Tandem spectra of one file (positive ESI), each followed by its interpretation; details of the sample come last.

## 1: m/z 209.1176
191.1432 (int. 100)
125.0964 (int. 50) "C8H13O+ (C4H4O2 lost)"
173.1327 (int. 33)
69.0343 (int. 32) "C4H5O+"
153.0912 (int. 16) "C9H13O2+ (C3H4O lost)"
107.0860 (int. 16) "C8H11+"
135.0806 (int. 15) "C9H11O+ (C3H6O2 lost)"
121.1015 (int. 13) "C9H13+ (C3H4O3 lost)"
149.0963 (int. 11) "C10H13O+ (C2H4O2 lost)"
163.1119 (int. 11) "C11H15O+ (CH2O2 lost)"
95.0861 (int. 8) "C7H11+"
163.1483 (int. 8)
109.0652 (int. 8) "C7H9O+"
133.1014 (int. 8) "C10H13+ (C2H4O3 lost)"
131.0858 (int. 8) "C10H11+ (C2H6O3 lost)"
135.1170 (int. 8) "C10H15+ (C2H2O3 lost)"
83.0498 (int. 7) "C5H7O+"
123.1172 (int. 6) "C9H15+ (C3H2O3 lost)"
111.0809 (int. 6) "C7H11O+ (C5H6O2 lost)"
149.1326 (int. 6)
85.0654 (int. 6) "C5H9O+"
81.0705 (int. 5) "C6H9+"
145.1014 (int. 5) "C11H13+ (CH2O2 + H2O lost)"
165.1277 (int. 4) "C11H17O+ (CO2 lost)"
123.0808 (int. 4) "C8H11O+ (C4H6O2 lost)"
119.0859 (int. 4) "C9H11+ (C3H6O3 lost)"
67.0551 (int. 4)
147.1171 (int. 4)
Annotation: Composition C12H17O3+; not identified further. Estimated probability 1.00. Retention time: 759 s.

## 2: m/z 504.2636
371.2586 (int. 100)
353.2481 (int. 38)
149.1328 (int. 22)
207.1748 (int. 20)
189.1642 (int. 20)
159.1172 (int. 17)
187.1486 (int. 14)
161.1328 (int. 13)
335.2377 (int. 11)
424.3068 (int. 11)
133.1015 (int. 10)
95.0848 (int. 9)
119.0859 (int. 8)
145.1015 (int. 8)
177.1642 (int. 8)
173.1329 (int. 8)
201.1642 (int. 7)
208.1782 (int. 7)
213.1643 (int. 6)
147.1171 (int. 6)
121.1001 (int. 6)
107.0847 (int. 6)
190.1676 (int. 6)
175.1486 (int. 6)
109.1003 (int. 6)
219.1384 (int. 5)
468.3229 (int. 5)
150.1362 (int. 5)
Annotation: Ion C24H42NO8S+, likely [M+NH4]+ of C24H38O8S; structure open. Retention time: 760 s.

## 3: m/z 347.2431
293.2116 (int. 100) "C18H29O3+ (3 H2O lost)"
275.2011 (int. 76) "C18H27O2+ (H8O4 lost)"
81.0706 (int. 26) "C6H9+"
95.0861 (int. 23) "C7H11+"
116.0710 (int. 21)
109.1017 (int. 20) "C8H13+"
121.1016 (int. 18) "C9H13+"
133.1015 (int. 16) "C10H13+"
265.2169 (int. 15) "C17H29O2+ (CH6O4 lost)"
147.1171 (int. 14) "C11H15+"
257.1905 (int. 14) "C18H25O+ (H10O5 lost)"
153.0913 (int. 12) "C9H13O2+"
167.1071 (int. 12) "C10H15O2+"
247.2061 (int. 11) "C17H27O+"
107.0861 (int. 11) "C8H11+"
67.0551 (int. 11) "C5H7+"
135.1172 (int. 11) "C10H15+"
145.1015 (int. 11) "C11H13+"
149.0964 (int. 10) "C10H13O+"
229.1955 (int. 10) "C17H25+"
93.0705 (int. 10) "C7H9+"
123.1173 (int. 9) "C9H15+"
159.1171 (int. 9) "C12H15+"
119.0859 (int. 9) "C9H11+"
131.0859 (int. 9) "C10H11+"
239.1798 (int. 9)
72.0816 (int. 9)
173.1329 (int. 8) "C13H17+"
Annotation: Ion C18H35O6+, likely [M+H]+ of C18H34O6; structure open. Class: Fatty Acyls. Estimated probability 0.98. Retention time: 761 s.
Ranked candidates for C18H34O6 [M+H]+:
- Phloionic acid, O=C(O)CCCCCCCC(O)C(O)CCCCCCCC(=O)O, p=30%
- other, p=70%

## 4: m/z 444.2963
118.0868 (int. 100) "C5H12NO2+"
72.0817 (int. 53) "C4H10N+"
170.1545 (int. 21) "C10H20NO+"
216.1602 (int. 21) "C11H22NO3+"
132.1024 (int. 16) "C6H14NO2+"
81.0707 (int. 14) "C6H9+"
229.1439 (int. 14) "C12H21O4+"
86.0972 (int. 12) "C5H12N+"
198.1496 (int. 9) "C11H20NO2+"
99.0811 (int. 9) "C6H11O+"
130.0503 (int. 7) "C5H8NO3+"
148.0609 (int. 6) "C5H10NO4+"
359.0294 (int. 5)
91.0585 (int. 4)
147.1172 (int. 4)
73.0477 (int. 4)
167.0561 (int. 3)
84.0452 (int. 3)
148.1120 (int. 3)
158.1180 (int. 3)
102.0556 (int. 3)
165.1279 (int. 3)
95.0864 (int. 3)
116.0713 (int. 2)
71.0864 (int. 2)
123.0810 (int. 2)
70.0660 (int. 2)
217.1599 (int. 2)
Annotation: Best ion formula, uncertain: C23H42NO7+. Estimated probability 0.57. Retention time: 762 s.

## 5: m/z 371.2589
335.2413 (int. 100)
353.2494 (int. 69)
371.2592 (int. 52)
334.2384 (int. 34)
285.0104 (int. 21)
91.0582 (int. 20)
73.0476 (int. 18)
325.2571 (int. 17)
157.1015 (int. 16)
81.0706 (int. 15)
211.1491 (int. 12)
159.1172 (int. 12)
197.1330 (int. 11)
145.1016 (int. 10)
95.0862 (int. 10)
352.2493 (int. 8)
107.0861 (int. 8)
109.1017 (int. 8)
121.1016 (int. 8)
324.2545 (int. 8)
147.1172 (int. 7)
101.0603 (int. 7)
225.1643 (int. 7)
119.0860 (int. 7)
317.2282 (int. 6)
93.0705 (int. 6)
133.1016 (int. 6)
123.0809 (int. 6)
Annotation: Composition C24H35O3+; not identified further. Retention time: 763 s.

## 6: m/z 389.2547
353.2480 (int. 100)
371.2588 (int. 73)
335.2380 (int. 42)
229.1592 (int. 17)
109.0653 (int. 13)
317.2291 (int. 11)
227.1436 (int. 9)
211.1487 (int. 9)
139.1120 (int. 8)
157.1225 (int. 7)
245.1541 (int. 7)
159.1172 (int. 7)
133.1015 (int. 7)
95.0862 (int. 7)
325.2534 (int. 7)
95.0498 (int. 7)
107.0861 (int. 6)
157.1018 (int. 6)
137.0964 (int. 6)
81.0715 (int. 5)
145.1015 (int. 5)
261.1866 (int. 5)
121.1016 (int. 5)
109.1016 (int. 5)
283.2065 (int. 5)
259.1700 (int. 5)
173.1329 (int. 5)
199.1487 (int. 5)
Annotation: Low-mass fragments fit 159.1172 C12H15+, 157.1018 C12H13+, 145.1015 C11H13+, 133.1015 C10H13+, 121.1016 C9H13+, 109.1016 C8H13+, 109.0653 C7H9O+, 107.0861 C8H11+, 95.0862 C7H11+, 95.0498 C6H7O+. No confident formula. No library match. Retention time: 773 s.

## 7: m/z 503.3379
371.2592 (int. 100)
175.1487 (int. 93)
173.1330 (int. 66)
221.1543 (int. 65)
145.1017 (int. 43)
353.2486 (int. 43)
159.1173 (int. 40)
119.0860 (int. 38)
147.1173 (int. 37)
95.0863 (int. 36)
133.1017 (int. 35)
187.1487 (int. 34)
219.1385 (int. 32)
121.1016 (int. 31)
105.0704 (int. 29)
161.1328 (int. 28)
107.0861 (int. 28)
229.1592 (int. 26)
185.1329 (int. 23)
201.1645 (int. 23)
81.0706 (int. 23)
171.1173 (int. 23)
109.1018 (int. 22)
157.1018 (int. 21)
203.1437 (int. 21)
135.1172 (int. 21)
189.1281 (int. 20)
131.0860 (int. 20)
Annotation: Low-mass fragments fit 173.1330 C13H17+, 171.1173 C13H15+, 161.1328 C12H17+, 159.1173 C12H15+, 157.1018 C12H13+, 147.1173 C11H15+, 145.1017 C11H13+, 135.1172 C10H15+, 133.1017 C10H13+, 131.0860 C10H11+, 121.1016 C9H13+, 119.0860 C9H11+, 109.1018 C8H13+, 107.0861 C8H11+, 105.0704 C8H9+, 95.0863 C7H11+, 81.0706 C6H9+. No confident formula. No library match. Retention time: 776 s.

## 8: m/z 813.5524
369.2431 (int. 100) "C24H33O3+"
351.2325 (int. 90) "C24H31O2+"
323.2378 (int. 59) "C23H31O+"
387.2539 (int. 25) "C24H35O4+"
333.2222 (int. 20) "C24H29O+"
341.2482 (int. 20) "C23H33O2+"
355.2641 (int. 18) "C24H35O2+"
209.1332 (int. 15) "C16H17+"
229.1592 (int. 14) "C16H21O+"
227.1437 (int. 8) "C16H19O+"
311.2013 (int. 7) "C21H27O2+"
405.2649 (int. 6) "C24H37O5+"
159.1173 (int. 5) "C12H15+"
370.2468 (int. 5)
352.2362 (int. 5)
213.1644 (int. 5) "C16H21+"
307.2069 (int. 4) "C22H27O+"
295.2066 (int. 4) "C21H27O+"
259.1700 (int. 4) "C17H23O2+"
245.1544 (int. 4)
337.2530 (int. 3)
315.2117 (int. 3)
373.2747 (int. 3)
147.1172 (int. 3)
241.1593 (int. 3)
199.1489 (int. 3)
145.1014 (int. 3)
217.1588 (int. 3)
Annotation: Best ion formula, uncertain: C48H77O10+. Estimated probability 0.53. Retention time: 784 s.

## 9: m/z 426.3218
355.2637 (int. 100) "C24H35O2+ (H9NO3 lost)"
159.1172 (int. 23) "C12H15+"
337.2534 (int. 17) "C24H33O+ (H11NO4 lost)"
161.1328 (int. 13) "C12H17+"
373.2745 (int. 12) "C24H37O3+ (2 H2O + NH3 lost)"
147.1171 (int. 9) "C11H15+"
173.1330 (int. 8) "C13H17+"
213.1643 (int. 8) "C16H21+"
81.0706 (int. 8) "C6H9+"
319.2428 (int. 7)
199.1487 (int. 7) "C15H19+"
145.1016 (int. 6) "C11H13+"
135.1172 (int. 6) "C10H15+"
193.1229 (int. 5) "C12H17O2+"
207.1385 (int. 5) "C13H19O2+"
181.1228 (int. 5) "C11H17O2+"
175.1486 (int. 5) "C13H19+"
121.1016 (int. 5) "C9H13+"
241.1956 (int. 5)
109.1017 (int. 4) "C8H13+"
195.1385 (int. 4) "C12H19O2+"
95.0862 (int. 4) "C7H11+"
313.2169 (int. 4) "C21H29O2+"
185.1329 (int. 4) "C14H17+"
149.1328 (int. 4) "C11H17+"
133.1015 (int. 4) "C10H13+"
255.2113 (int. 4)
273.1859 (int. 4)
Annotation: Likely Muricholic acid, CC(CCC(=O)O)C1CCC2C3C(O)C(O)C4CC(O)CCC4(C)C3CCC12C (C24H40O5, [M+NH4]+). Class: Steroids and steroid derivatives. Estimated probability 0.73. Retention time: 785 s.
Ranked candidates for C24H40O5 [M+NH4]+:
- Muricholic acid, CC(CCC(=O)O)C1CCC2C3C(O)C(O)C4CC(O)CCC4(C)C3CCC12C, p=73%
- CC(CCC(=O)O)C1CCC2C3C(O)CC4CC(O)CCC4(C)C3C(O)CC12C, p=5%
- other, p=22%

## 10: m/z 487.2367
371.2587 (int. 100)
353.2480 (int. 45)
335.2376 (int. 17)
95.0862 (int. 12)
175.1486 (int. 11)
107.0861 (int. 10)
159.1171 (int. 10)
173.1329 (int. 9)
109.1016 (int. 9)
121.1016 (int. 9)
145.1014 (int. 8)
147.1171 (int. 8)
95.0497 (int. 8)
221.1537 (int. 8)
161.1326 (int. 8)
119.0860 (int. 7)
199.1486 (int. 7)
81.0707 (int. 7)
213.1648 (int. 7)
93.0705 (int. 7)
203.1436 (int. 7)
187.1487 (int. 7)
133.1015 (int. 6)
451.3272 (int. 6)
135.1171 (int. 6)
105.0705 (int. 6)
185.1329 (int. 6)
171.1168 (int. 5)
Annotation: Best ion formula, uncertain: C24H39O8S+. This scan alone may not settle the call. Retention time: 785 s.

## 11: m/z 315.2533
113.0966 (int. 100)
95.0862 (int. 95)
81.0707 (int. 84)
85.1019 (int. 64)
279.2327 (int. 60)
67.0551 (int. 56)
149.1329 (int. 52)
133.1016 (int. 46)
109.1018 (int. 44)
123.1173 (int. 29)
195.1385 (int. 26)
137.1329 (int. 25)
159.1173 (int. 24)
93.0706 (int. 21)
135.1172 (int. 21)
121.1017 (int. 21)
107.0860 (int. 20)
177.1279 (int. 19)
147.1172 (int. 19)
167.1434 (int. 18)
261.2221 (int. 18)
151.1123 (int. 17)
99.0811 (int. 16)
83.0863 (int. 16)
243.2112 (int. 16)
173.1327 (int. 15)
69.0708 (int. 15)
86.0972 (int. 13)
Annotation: Precursor loses 2 H2O to 279.2327, 3 H2O to 261.2221. Low-mass fragments fit 137.1329 C10H17+, 123.1173 C9H15+, 113.0966 C7H13O+, 109.1018 C8H13+, 107.0860 C8H11+, 99.0811 C6H11O+, 95.0862 C7H11+, 93.0706 C7H9+, 86.0972 C5H12N+, 85.1019 C6H13+, 83.0863 C6H11+, 81.0707 C6H9+, 69.0708 C5H9+, 67.0551 C5H7+. No confident formula. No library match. Retention time: 786 s.

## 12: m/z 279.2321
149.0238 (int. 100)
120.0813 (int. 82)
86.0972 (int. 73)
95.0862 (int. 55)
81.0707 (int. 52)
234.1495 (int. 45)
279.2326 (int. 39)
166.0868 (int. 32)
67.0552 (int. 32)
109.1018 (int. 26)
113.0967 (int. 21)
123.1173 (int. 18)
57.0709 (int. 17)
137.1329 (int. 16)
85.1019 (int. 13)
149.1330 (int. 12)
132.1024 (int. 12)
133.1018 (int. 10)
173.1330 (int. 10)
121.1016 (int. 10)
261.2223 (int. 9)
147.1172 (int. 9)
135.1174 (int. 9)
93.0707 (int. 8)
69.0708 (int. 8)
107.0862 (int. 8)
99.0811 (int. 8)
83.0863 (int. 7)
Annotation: Low-mass fragments fit 149.1330 C11H17+, 147.1172 C11H15+, 137.1329 C10H17+, 135.1174 C10H15+, 133.1018 C10H13+, 123.1173 C9H15+, 121.1016 C9H13+, 113.0967 C7H13O+, 109.1018 C8H13+, 107.0862 C8H11+, 99.0811 C6H11O+, 95.0862 C7H11+, 93.0707 C7H9+, 86.0972 C5H12N+, 85.1019 C6H13+, 83.0863 C6H11+, 81.0707 C6H9+, 69.0708 C5H9+, 67.0552 C5H7+, 57.0709 C4H9+. No confident formula. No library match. Retention time: 786 s.

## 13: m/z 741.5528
279.2325 (int. 100) "C18H31O2+"
113.0966 (int. 25) "C7H13O+"
95.0862 (int. 18) "C7H11+"
149.1329 (int. 17) "C11H17+"
261.2220 (int. 16) "C18H29O+"
195.1386 (int. 15) "C12H19O2+"
81.0706 (int. 14) "C6H9+"
297.2431 (int. 14) "C18H33O3+"
109.1018 (int. 10) "C8H13+"
243.2113 (int. 10) "C18H27+"
123.1173 (int. 9) "C9H15+"
67.0551 (int. 9) "C5H7+"
137.1328 (int. 9) "C10H17+"
133.1016 (int. 8) "C10H13+"
85.1019 (int. 8) "C6H13+"
177.1279 (int. 5) "C12H17O+"
147.1172 (int. 5) "C11H15+"
167.1435 (int. 4) "C11H19O+"
159.1172 (int. 4) "C12H15+"
151.1121 (int. 4) "C10H15O+"
135.1174 (int. 4) "C10H15+"
121.1016 (int. 4)
161.1328 (int. 4)
151.1485 (int. 4)
213.1490 (int. 4)
173.1330 (int. 3)
209.1542 (int. 3)
83.0862 (int. 3)
Annotation: Best ion formula, uncertain: C42H77O10+. Estimated probability 0.56. Retention time: 788 s.

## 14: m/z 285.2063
171.0227 (int. 100)
121.1017 (int. 86) "C9H13+"
249.1853 (int. 79) "C16H25O2+ (2 H2O lost)"
239.0854 (int. 72)
107.0861 (int. 60) "C8H11+"
172.0068 (int. 60)
109.1017 (int. 58) "C8H13+"
95.0862 (int. 56) "C7H11+"
69.0708 (int. 52) "C5H9+"
183.0229 (int. 50)
81.0706 (int. 49) "C6H9+"
93.0706 (int. 46) "C7H9+"
97.0654 (int. 46) "C6H9O+"
123.0809 (int. 46) "C8H11O+"
133.1016 (int. 42) "C10H13+"
135.1171 (int. 34) "C10H15+"
99.0811 (int. 32) "C6H11O+"
137.0964 (int. 32) "C9H13O+"
147.1172 (int. 31) "C11H15+"
119.0860 (int. 31) "C9H11+"
83.0863 (int. 29) "C6H11+"
109.0653 (int. 28) "C7H9O+"
67.0552 (int. 28) "C5H7+"
189.1644 (int. 26) "C14H21+ (C2H8O4 lost)"
101.0603 (int. 25) "C5H9O2+"
111.0809 (int. 25) "C7H11O+"
125.0966 (int. 25) "C8H13O+"
203.1799 (int. 24) "C15H23+ (CH6O4 lost)"
Annotation: Composition C16H29O4+; not identified further. Estimated probability 1.00. Retention time: 788 s.

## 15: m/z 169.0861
109.0654 (int. 100) "C7H9O+ (C2H4O2 lost)"
81.0707 (int. 49) "C6H9+ (C3H4O3 lost)"
123.0810 (int. 37) "C8H11O+ (CH2O2 lost)"
95.0863 (int. 36) "C7H11+ (C2H2O3 lost)"
109.1018 (int. 34)
107.0862 (int. 33) "C8H11+ (CH2O3 lost)"
69.0708 (int. 27) "C5H9+"
151.1485 (int. 22)
123.1174 (int. 21)
111.0446 (int. 21) "C6H7O2+ (C3H6O lost)"
169.0869 (int. 16) "C9H13O3+ precursor"
151.1123 (int. 14)
93.0706 (int. 10) "C7H9+ (C2H4O3 lost)"
111.1175 (int. 10)
133.1016 (int. 8)
67.0551 (int. 8) "C5H7+"
125.0601 (int. 7) "C7H9O2+ (C2H4O lost)"
71.0500 (int. 7) "C4H7O+ (C5H6O2 lost)"
79.0550 (int. 6) "C6H7+ (C3H6O3 lost)"
127.0759 (int. 6) "C7H11O2+ (C2H2O lost)"
83.0863 (int. 6) "C6H11+ (C3H2O3 lost)"
73.0657 (int. 6) "C4H9O+ (C5H4O2 lost)"
93.0342 (int. 5) "C6H5O+ (C3H8O2 lost)"
99.0812 (int. 5) "C6H11O+ (C3H2O2 lost)"
151.0760 (int. 5) "C9H11O2+ (H2O lost)"
141.0915 (int. 5) "C8H13O2+ (CO lost)"
111.0810 (int. 5) "C7H11O+ (C2H2O2 lost)"
105.0705 (int. 5) "C8H9+ (CH2O2 + H2O lost)"
Annotation: Composition C9H13O3+; not identified further. This scan alone may not settle the call. Estimated probability 0.97. Retention time: 789 s.

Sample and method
Species: Mus musculus
Acquired on: Q-Exactive
Study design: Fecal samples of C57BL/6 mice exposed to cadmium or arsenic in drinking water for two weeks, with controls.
Sample metadata: time: 2 weeks exposure; strain: C57BL/6; method: nanoLC Q-Exactive positive DDA; medium: drinking water; material: feces
Title: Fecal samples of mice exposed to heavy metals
